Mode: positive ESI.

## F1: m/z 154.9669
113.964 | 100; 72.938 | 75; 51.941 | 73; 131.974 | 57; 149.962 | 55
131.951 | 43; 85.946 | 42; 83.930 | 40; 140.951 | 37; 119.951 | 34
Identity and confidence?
Reads as inorganic or metal-containing ion. Observed at 28 s.

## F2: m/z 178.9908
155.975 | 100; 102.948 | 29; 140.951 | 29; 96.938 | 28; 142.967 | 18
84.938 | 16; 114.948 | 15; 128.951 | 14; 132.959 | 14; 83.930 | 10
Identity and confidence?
Reads as inorganic or metal-containing ion. Observed at 29 s.

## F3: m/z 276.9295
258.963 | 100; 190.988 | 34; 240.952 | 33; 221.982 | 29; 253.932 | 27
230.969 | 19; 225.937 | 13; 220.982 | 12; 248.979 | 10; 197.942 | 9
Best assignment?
Reads as inorganic or metal-containing ion. Observed at 31 s.

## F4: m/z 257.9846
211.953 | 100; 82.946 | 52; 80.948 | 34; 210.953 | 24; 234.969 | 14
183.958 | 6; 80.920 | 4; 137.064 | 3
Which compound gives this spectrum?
Reads as inorganic or metal-containing ion. Observed at 36 s.

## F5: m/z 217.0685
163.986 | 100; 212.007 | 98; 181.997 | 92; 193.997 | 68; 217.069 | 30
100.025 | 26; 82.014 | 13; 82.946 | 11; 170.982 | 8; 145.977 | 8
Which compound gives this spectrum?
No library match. Formula: undetermined. Observed at 40 s.

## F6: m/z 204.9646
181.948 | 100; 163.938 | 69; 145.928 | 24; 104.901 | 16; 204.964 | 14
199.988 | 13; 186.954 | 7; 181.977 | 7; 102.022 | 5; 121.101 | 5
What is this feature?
Reads as inorganic or metal-containing ion. Observed at 41 s.

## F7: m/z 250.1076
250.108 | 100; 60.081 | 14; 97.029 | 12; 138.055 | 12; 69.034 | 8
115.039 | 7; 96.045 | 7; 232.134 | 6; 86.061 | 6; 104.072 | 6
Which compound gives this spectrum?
Best ion formula, uncertain: C13H16NO4+. May be an in-source fragment. Observed at 49 s.
Peak formulas, by exact mass: 60.081: C3H10N+; 69.034: C4H5O+; 86.061: C4H8NO+; 96.045: C5H6NO+; 97.029: C5H5O2+; 115.039: C5H7O3+; 138.055: C7H8NO2+; 250.108: C13H16NO4+ (precursor)

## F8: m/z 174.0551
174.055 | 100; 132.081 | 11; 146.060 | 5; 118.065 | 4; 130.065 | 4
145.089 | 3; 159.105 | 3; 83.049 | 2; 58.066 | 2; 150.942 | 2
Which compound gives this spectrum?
Ion C10H8NO2+, likely [M+H]+ of C10H7NO2; structure open. Observed at 59 s.

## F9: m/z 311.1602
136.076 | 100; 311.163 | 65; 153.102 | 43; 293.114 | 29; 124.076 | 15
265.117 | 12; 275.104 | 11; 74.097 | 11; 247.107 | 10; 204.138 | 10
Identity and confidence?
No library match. Formula: undetermined. Low-mass fragments fit 136.076 C8H10NO+, 124.076 C7H10NO+. Commonly read as 136.076 (tyrosine immonium), though other structures fit. Observed at 72 s.

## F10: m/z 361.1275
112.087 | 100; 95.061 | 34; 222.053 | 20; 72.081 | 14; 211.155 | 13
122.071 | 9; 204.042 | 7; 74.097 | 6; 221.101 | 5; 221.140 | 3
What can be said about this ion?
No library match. Formula: undetermined. Low-mass fragments fit 122.071 C6H8N3+, 112.087 C5H10N3+, 95.061 C5H7N2+, 74.097 C4H12N+, 72.081 C4H10N+. Observed at 73 s.

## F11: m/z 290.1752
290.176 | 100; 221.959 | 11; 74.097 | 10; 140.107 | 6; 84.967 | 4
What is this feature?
Best ion formula, uncertain: C17H24NO3+. Observed at 82 s.
Peak formulas, by exact mass: 74.097: C4H12N+; 140.107: C8H14NO+; 290.176: C17H24NO3+ (precursor)

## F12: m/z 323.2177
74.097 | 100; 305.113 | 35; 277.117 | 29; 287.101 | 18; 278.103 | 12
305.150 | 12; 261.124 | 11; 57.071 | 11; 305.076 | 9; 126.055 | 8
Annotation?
Best ion formula, uncertain: C14H31N2O6+. This ion alone may not settle the call. Observed at 91 s.

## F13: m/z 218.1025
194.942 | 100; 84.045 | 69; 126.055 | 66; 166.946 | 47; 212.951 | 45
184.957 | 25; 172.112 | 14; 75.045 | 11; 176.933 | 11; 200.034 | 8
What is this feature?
Composition C9H16NO5+; not identified further. A better scan would help confirm this. Observed at 92 s.

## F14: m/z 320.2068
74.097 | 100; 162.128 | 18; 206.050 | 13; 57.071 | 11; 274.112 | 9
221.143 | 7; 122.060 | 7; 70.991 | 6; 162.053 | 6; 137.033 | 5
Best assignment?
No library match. Tentative formulas, best first: C15H30NO6+, score 0.53. If C15H30NO6+: main product ions: 162.128 C11H16N+, 122.060 C7H8NO+, 74.097 C4H12N+, 57.071 C4H9+. Observed at 94 s.

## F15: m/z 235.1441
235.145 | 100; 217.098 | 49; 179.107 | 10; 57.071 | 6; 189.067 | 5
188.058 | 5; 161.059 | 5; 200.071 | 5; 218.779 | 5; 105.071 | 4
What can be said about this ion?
Composition C13H19N2O2+; not identified further. This ion alone may not settle the call. Observed at 97 s.

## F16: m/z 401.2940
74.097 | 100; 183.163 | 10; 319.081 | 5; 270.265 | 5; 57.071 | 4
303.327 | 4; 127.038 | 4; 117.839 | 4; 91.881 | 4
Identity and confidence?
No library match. Tentative formulas, best first: C28H37N2+, score 0.09. Low-mass fragments fit 74.097 C4H12N+. Observed at 101 s.

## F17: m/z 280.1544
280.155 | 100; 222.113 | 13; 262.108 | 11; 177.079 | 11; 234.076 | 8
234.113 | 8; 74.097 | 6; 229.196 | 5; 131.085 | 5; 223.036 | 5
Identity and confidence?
Best ion formula, uncertain: C15H22NO4+. Observed at 103 s.

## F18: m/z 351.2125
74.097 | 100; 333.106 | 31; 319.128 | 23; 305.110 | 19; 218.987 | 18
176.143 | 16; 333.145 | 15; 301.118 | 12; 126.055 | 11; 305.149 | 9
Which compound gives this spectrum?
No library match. Formula: undetermined. Low-mass fragments fit 126.055 C6H8NO2+, 74.097 C4H12N+. Observed at 112 s.

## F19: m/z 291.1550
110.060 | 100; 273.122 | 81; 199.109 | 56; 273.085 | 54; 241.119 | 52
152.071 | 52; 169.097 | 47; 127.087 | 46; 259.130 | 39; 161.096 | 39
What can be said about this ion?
Ion C12H23N2O6+, likely [M+H]+ of C12H22N2O6; structure open. Observed at 113 s.
Peak formulas, by exact mass: 110.060: C6H8NO+; 127.087: C6H11N2O+; 152.071: C8H10NO2+; 161.096: C11H13O+; 169.097: C8H13N2O2+; 199.109: C9H15N2O3+ loss of C3H8O3; 241.119: C11H17N2O4+ loss of CH6O2; 259.130: C11H19N2O5+ loss of CH4O; 273.122: C12H19NO6+•

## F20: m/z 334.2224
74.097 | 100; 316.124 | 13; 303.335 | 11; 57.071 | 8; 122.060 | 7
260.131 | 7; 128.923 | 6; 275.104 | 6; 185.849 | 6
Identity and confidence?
Best ion formula, uncertain: C16H32NO6+. This ion alone may not settle the call. Observed at 119 s.
Peak formulas, by exact mass: 57.071: C4H9+; 74.097: C4H12N+; 122.060: C7H8NO+

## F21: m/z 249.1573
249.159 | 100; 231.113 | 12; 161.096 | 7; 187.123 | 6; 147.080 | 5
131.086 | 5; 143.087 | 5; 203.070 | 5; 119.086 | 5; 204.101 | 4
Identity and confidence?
Composition C12H22N2NaO2+; not identified further. This ion alone may not settle the call. Observed at 137 s.

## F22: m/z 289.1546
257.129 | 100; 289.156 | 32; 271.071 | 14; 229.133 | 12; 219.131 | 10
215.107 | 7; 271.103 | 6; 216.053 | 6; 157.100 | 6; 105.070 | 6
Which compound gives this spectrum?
Ion C16H21N2O3+, likely [M+H]+ of C16H20N2O3; structure open. Observed at 146 s.
Candidates for C16H20N2O3 [M+H]+, with the chance of each: COC(=O)c1ccc(C)cc1C1=NC(C)(C(C)C)C(=O)N1 (34%); Imazamethabenz methyl (meta), COC(=O)c1cc(C)ccc1C1=NC(C)(C(C)C)C(=O)N1 (17%); something else (49%)
Peak formulas, by exact mass: 105.070: C8H9+; 215.107: C14H15O2+ loss of C2H6N2O; 229.133: C14H17N2O+ loss of C2H4O2; 257.129: C15H17N2O2+ loss of CH4O; 289.156: C16H21N2O3+ (precursor)

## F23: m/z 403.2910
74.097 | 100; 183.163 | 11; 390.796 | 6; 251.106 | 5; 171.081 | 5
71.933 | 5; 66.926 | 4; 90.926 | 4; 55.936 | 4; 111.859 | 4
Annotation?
Best ion formula, uncertain: C19H39N4O5+. This ion alone may not settle the call. Observed at 147 s.
Peak formulas, by exact mass: 74.097: C4H12N+; 171.081: C12H11O+

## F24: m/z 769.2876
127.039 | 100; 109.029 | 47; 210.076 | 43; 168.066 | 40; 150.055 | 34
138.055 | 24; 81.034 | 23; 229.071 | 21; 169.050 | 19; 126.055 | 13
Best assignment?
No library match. Formula: undetermined. Low-mass fragments fit 168.066 C8H10NO3+, 150.055 C8H8NO2+, 138.055 C7H8NO2+, 127.039 C6H7O3+, 126.055 C6H8NO2+, 109.029 C6H5O2+, 81.034 C5H5O+. Observed at 149 s.

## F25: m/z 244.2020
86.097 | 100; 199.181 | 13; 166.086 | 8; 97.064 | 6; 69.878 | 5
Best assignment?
Ion C12H26N3O2+, likely [M+H]+ of C12H25N3O2; structure open. Likely class: Carboxylic acids and derivatives. Observed at 164 s.
Peak formulas, by exact mass: 86.097: C5H12N+; 97.064: C6H9O+; 199.181: C11H23N2O+ loss of CH3NO

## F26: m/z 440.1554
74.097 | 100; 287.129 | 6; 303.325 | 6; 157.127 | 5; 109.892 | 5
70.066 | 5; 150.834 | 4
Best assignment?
Best ion formula, uncertain: C20H26NO10+. This ion alone may not settle the call. Observed at 165 s.
Peak formulas, by exact mass: 70.066: C4H8N+; 74.097: C4H12N+; 287.129: C17H19O4+

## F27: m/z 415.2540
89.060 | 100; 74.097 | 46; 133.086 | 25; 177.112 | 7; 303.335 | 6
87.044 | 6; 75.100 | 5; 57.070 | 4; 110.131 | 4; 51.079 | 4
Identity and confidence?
Tentatively Nonaethylene glycol, OCCOCCOCCOCCOCCOCCOCCOCCOCCO (C18H38O10, [M+H]+). A better scan would help confirm this. Observed at 180 s.
Candidates for C18H38O10 [M+H]+, with the chance of each: Nonaethylene glycol, OCCOCCOCCOCCOCCOCCOCCOCCOCCO (59%); something else (41%)
Peak formulas, by exact mass: 57.070: C4H9+; 87.044: C4H7O2+; 89.060: C4H9O2+; 133.086: C6H13O3+; 177.112: C8H17O4+

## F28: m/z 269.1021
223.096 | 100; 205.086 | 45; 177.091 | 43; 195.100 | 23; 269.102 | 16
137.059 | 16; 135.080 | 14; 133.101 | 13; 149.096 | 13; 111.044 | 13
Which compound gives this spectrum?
Ion C13H17O6+, likely [M+H]+ of C13H16O6; structure open. Observed at 181 s.
Peak formulas, by exact mass: 111.044: C6H7O2+; 133.101: C10H13+; 135.080: C9H11O+; 137.059: C8H9O2+; 149.096: C10H13O+; 177.091: C11H13O2+ loss of C2H4O4; 205.086: C12H13O3+ loss of CH2O2 + H2O; 269.102: C13H17O6+ (precursor)

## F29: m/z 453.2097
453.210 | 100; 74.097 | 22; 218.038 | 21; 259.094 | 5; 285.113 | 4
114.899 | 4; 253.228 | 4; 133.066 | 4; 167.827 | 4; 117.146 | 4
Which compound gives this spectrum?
Best ion formula, uncertain: C18H38KO10+. This ion alone may not settle the call. Observed at 188 s.

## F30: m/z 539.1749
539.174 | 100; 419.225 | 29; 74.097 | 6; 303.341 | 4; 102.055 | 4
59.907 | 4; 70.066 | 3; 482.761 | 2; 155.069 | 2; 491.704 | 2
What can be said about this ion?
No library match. Formula: undetermined. Low-mass fragments fit 102.055 C4H8NO2+, 74.097 C4H12N+, 70.066 C4H8N+. Observed at 206 s.

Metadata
Source given for the study: environmental samples
Instrument: Q Exactive HF
Preparation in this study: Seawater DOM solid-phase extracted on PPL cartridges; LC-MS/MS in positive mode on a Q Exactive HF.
Extract: PPL solid-phase extraction
Material: seawater dissolved organic matter
Method: LC-MS/MS positive mode, Q Exactive HF
Setting: incubation experiment E1
Dataset: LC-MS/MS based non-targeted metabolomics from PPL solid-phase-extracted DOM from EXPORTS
